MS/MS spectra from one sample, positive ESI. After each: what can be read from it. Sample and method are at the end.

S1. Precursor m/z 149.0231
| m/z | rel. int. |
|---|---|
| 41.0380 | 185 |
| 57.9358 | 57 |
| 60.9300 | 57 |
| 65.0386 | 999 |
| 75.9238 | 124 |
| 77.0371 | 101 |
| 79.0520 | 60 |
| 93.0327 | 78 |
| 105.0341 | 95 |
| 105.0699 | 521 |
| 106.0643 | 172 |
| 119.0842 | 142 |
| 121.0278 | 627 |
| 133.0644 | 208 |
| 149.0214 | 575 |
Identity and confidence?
Losses from the precursor: CO to 121.0278.

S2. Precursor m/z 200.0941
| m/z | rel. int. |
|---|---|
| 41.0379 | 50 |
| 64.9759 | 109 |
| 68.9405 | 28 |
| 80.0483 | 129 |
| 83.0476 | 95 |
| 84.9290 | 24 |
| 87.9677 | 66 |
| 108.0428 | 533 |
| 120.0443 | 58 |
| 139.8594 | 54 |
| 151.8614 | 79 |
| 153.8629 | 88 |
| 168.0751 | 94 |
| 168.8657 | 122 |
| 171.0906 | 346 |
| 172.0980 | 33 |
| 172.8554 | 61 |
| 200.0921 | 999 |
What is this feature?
Fragments with one fitting formula: 171.0906 C11H11N2+, 41.0379 C3H5+.

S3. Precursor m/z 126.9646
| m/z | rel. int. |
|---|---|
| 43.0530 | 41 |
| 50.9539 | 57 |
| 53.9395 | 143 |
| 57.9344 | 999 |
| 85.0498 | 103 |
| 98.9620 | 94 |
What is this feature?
Reads as inorganic or metal-containing ion. Estimated probability 0.80.

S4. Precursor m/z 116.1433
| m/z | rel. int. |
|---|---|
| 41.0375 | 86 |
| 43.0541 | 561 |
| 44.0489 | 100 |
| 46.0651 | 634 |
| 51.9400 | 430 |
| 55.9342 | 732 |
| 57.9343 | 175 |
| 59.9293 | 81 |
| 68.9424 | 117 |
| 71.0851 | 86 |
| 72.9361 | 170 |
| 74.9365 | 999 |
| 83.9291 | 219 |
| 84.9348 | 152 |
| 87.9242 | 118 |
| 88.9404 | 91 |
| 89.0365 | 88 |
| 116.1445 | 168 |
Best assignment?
Ion C7H18N+, likely [M+H]+ of C7H17N; structure open. Some main peaks are unassigned, so the spectrum may be mixed.

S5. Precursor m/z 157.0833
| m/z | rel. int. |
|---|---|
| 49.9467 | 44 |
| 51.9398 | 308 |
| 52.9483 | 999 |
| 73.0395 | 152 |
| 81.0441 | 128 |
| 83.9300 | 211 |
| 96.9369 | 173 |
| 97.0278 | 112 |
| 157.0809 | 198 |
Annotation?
Reads as inorganic or metal-containing ion. Estimated probability 0.80.

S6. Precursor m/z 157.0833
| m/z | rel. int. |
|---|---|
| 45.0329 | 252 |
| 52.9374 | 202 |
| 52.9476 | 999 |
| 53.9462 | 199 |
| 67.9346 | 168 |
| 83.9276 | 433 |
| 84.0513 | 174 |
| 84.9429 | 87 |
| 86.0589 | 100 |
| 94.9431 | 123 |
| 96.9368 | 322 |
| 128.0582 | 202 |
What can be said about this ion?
Fragments with one fitting formula: 86.0589 C4H8NO+, 45.0329 C2H5O+.

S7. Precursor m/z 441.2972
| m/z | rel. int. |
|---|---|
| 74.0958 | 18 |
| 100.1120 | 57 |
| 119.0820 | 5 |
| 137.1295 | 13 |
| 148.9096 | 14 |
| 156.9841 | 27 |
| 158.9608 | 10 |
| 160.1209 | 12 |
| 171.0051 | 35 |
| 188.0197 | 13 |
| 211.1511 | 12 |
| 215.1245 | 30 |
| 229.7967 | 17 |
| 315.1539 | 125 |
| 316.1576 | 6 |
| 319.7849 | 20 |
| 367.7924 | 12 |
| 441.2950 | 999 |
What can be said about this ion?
Tentatively Diisononyl phthalate, CC(C)CCCCCCOC(=O)c1ccccc1C(=O)OCCCCCCC(C)C or a related isomer (C26H42O4, [M+Na]+). Estimated probability 0.55.
Annotated peaks: 441.2950 = precursor; 315.1539 = C17H24NaO4+ (C9H18 lost); 215.1245 = C9H20NaO4+
Structure candidates for C26H42O4 [M+Na]+, most likely first: Diisononyl phthalate, CC(C)CCCCCCOC(=O)c1ccccc1C(=O)OCCCCCCC(C)C, p=33%; Bis(3,5,5-trimethylhexyl) phthalate, CC(CCOC(=O)c1ccccc1C(=O)OCCC(C)CC(C)(C)C)CC(C)(C)C, p=5%; other, p=62%

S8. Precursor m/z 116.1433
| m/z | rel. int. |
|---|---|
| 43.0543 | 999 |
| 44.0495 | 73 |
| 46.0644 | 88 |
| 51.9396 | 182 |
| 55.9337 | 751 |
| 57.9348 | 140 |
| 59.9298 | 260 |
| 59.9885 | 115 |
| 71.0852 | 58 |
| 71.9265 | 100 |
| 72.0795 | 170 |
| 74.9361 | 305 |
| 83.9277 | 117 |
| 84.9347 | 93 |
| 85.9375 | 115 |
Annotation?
The ion is C7H18N+. Some main peaks are unassigned, so the spectrum may be mixed.

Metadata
Species: Homo sapiens
Mass spectrometer: 6545 Q-TOF LC/MS
Study: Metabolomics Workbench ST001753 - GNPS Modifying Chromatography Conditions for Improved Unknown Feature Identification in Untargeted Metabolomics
